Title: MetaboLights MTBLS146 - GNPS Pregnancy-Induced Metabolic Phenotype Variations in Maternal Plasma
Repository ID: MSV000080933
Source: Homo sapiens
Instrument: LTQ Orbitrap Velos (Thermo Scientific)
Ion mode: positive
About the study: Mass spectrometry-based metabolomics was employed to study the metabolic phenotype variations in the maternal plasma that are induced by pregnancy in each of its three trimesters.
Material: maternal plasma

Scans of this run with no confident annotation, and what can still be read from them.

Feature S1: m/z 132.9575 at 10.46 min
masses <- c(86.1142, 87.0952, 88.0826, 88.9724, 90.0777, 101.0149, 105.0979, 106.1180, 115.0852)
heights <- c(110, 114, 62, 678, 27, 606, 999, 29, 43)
Reads as inorganic or metal-containing ion. A better scan would help confirm this. Estimated probability 0.77.

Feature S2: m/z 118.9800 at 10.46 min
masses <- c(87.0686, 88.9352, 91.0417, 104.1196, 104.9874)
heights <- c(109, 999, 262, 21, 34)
Reads as inorganic or metal-containing ion. A better scan would help confirm this. Estimated probability 0.78.

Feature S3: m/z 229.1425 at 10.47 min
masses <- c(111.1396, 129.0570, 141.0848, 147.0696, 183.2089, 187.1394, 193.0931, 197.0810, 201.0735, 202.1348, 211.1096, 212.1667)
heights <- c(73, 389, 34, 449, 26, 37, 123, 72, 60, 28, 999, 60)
The ion is C12H21O4+. A better scan would help confirm this. Some main peaks are unassigned, so the spectrum may be mixed.
